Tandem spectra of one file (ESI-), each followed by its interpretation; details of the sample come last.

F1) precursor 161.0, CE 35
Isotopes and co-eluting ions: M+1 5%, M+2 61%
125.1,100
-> The ion is C6H3Cl2O-. A better scan would help confirm this. Retention time: 56.7 min.

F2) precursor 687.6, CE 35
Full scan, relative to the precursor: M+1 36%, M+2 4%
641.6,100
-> Reads as inorganic or metal-containing ion. A better scan would help confirm this. Confidence 0.78. Retention time: 56.8 min.

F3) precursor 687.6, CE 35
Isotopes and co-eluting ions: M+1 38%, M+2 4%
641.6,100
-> Reads as inorganic or metal-containing ion. A better scan would help confirm this. Confidence 0.78. Retention time: 56.7 min.

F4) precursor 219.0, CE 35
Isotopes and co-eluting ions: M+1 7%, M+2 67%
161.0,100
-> Tentatively 2,4-Dichlorophenoxyacetic acid, O=C(O)COc1ccc(Cl)cc1Cl (C8H6Cl2O3, [M-H]-). Class: Benzene and substituted derivatives. Confidence 0.53. Retention time: 56.7 min.
Chance of each structure for C8H6Cl2O3 [M-H]-: 2,4-Dichlorophenoxyacetic acid, O=C(O)COc1ccc(Cl)cc1Cl: 0.53 | 3,4-dichlorophenoxyacetic acid, O=C(O)COc1ccc(Cl)c(Cl)c1: 0.04 | none of these: 0.43

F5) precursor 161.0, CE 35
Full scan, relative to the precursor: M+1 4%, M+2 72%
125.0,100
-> The ion is C6H3Cl2O-. May be an in-source fragment. Retention time: 56.8 min.

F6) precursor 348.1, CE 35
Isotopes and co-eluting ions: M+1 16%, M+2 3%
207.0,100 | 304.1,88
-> Tentatively Ampicillin, CC1(C)SC2C(NC(=O)C(N)c3ccccc3)C(=O)N2C1C(=O)O or a related isomer (C16H19N3O4S, [M-H]-). A better scan would help confirm this. Confidence 0.56. Retention time: 56.7 min.
Chance of each structure for C16H19N3O4S [M-H]-: Ampicillin, CC1(C)SC2C(NC(=O)C(N)c3ccccc3)C(=O)N2C1C(=O)O: 0.56 | CC1(C)SC2CN(NC(=O)Cc3ccccc3)C(=O)N2C1C(=O)O: 0.03 | CC1(C(=O)O)CSC2C(NC(=O)C(N)c3ccccc3)C(=O)N2C1: 0.03 | none of these: 0.38

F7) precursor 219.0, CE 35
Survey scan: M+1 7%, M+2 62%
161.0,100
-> Best ion formula, uncertain: C8H5Cl2O3-. A better scan would help confirm this. Retention time: 56.7 min.

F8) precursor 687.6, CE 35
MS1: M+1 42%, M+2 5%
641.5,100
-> Reads as inorganic or metal-containing ion. A better scan would help confirm this. Confidence 0.78. Retention time: 56.7 min.

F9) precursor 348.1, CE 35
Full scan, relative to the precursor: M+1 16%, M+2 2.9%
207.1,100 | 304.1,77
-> Best ion formula, uncertain: C16H18N3O4S-. A better scan would help confirm this. Retention time: 56.8 min.

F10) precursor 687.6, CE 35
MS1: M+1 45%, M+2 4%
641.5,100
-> Reads as inorganic or metal-containing ion. A better scan would help confirm this. Confidence 0.78. Retention time: 56.7 min.

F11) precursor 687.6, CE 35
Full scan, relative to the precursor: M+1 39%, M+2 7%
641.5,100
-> Reads as inorganic or metal-containing ion. A better scan would help confirm this. Confidence 0.78. Retention time: 56.7 min.

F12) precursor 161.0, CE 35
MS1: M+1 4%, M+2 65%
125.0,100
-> The ion is C6H3Cl2O-. May be an in-source fragment. Retention time: 56.7 min.

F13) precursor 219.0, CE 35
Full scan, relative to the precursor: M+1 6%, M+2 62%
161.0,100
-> Tentatively 2,4-Dichlorophenoxyacetic acid, O=C(O)COc1ccc(Cl)cc1Cl or a related isomer (C8H6Cl2O3, [M-H]-). Class: Benzene and substituted derivatives. Confidence 0.66. Retention time: 56.7 min.
Chance of each structure for C8H6Cl2O3 [M-H]-: 2,4-Dichlorophenoxyacetic acid, O=C(O)COc1ccc(Cl)cc1Cl: 0.31 | none of these: 0.69

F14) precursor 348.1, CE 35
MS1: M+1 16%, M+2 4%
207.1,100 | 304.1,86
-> Tentatively Ampicillin, CC1(C)SC2C(NC(=O)C(N)c3ccccc3)C(=O)N2C1C(=O)O or a related isomer (C16H19N3O4S, [M-H]-). A better scan would help confirm this. Confidence 0.56. Retention time: 56.7 min.
Chance of each structure for C16H19N3O4S [M-H]-: Ampicillin, CC1(C)SC2C(NC(=O)C(N)c3ccccc3)C(=O)N2C1C(=O)O: 0.56 | CC1(C)SC2CN(NC(=O)Cc3ccccc3)C(=O)N2C1C(=O)O: 0.03 | CC1(C(=O)O)CSC2C(NC(=O)C(N)c3ccccc3)C(=O)N2C1: 0.03 | none of these: 0.38

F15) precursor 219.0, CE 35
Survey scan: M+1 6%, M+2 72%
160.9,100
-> The ion is C8H5Cl2O3-. A better scan would help confirm this. Retention time: 56.8 min.

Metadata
Listed for the study as a whole: Jatropha curcas, blank sample
Mass spectrometer: LTQ-Orbitrap XL (Thermo Fisher Scientific)
This injection: dev stage: stage 1 (female flower-buds); isolate: KDRI2022_SE15_JC0001; organism: Jatropha curcas
Title: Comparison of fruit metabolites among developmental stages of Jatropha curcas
